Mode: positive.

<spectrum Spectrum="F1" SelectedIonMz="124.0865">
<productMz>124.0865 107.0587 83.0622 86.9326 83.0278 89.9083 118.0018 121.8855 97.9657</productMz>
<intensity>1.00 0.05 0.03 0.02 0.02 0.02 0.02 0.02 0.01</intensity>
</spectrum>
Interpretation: Composition C6H10N3+; not identified further. May be an in-source fragment. Elutes at 9.4 min.

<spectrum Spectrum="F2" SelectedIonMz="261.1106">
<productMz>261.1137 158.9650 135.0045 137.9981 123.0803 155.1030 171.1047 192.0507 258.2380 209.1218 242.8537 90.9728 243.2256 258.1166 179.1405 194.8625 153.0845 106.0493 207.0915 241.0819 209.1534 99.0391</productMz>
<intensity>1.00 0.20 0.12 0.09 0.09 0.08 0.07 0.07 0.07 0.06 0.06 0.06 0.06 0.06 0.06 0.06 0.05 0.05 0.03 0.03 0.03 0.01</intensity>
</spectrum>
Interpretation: Small ions: 123.0803 C8H11O+. No confident formula. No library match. Elutes at 9.6 min.

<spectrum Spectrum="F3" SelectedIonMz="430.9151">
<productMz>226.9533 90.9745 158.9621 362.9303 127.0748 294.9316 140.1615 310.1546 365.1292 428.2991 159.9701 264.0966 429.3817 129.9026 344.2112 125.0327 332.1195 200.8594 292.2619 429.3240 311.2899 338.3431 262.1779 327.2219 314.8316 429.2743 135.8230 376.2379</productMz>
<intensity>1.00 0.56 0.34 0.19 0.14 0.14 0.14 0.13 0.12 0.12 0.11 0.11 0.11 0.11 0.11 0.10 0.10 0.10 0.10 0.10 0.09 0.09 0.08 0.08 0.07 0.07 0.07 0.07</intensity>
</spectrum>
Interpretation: Reads as inorganic or metal-containing ion. A better scan would help confirm this. Elutes at 9.9 min.

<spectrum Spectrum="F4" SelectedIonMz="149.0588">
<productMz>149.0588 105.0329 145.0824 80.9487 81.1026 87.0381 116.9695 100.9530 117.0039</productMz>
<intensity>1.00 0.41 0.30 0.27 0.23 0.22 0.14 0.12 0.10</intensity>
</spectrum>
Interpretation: Best ion formula, uncertain: C9H9O2+. A better scan would help confirm this. Elutes at 9.0 min.

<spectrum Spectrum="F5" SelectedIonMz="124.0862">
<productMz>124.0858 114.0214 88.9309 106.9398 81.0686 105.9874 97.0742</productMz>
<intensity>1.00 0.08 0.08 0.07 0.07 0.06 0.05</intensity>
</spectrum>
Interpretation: Best ion formula, uncertain: C6H10N3+. May be an in-source fragment. Elutes at 10.0 min.

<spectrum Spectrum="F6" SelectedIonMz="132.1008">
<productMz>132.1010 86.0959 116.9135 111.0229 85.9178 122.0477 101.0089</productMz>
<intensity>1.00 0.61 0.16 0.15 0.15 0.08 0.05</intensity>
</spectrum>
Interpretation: Mass differences fit CH2O2 to 86.0959. Small ions: 86.0959 C5H12N+. Often a marker: 86.0959 (leucine or isoleucine immonium); isomers are possible. No confident formula. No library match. Elutes at 9.8 min.

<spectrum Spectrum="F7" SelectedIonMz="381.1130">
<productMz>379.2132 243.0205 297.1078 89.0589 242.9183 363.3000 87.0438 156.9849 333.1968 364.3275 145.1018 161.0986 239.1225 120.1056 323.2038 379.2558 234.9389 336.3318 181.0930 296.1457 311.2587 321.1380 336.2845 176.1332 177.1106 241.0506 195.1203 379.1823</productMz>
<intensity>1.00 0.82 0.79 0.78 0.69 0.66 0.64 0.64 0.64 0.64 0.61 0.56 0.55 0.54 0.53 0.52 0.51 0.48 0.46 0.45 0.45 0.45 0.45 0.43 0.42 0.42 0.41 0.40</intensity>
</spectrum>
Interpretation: Small ions: 89.0589 C4H9O2+, 87.0438 C4H7O2+. Often a marker: 89.0589 (polyethylene glycol unit); isomers are possible. No confident formula. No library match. Elutes at 9.7 min.

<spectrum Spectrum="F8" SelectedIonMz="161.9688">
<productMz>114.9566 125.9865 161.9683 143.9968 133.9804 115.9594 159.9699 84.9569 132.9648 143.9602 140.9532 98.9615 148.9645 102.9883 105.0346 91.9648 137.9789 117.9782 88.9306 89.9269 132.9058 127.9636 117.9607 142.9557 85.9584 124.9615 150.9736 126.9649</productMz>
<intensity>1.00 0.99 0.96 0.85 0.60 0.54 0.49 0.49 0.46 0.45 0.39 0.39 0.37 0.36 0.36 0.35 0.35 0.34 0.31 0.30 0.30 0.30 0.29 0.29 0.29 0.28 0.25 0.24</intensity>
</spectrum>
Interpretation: Reads as inorganic or metal-containing ion. Elutes at 10.0 min.

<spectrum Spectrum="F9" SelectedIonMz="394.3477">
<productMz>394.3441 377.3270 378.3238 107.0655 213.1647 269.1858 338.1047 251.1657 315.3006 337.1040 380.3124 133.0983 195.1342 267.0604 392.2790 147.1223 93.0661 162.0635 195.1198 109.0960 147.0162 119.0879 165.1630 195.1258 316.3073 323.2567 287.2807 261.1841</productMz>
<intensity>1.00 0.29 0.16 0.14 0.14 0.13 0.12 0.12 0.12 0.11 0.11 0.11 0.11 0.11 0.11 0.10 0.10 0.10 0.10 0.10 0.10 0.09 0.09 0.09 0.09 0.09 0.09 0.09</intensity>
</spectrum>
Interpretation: Small ions: 165.1630 C12H21+. No confident formula. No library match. Elutes at 9.1 min.

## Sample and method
Organism or sample type: Homo sapiens
Mass spectrometer: maXis
Preparation in this study: Swab samples analyzed by LC-MS on a C18 column in positive mode, maXis instrument.
Method: C18 column, positive mode, maXis
Material: skin swab, ear
Project: Surferbiome London
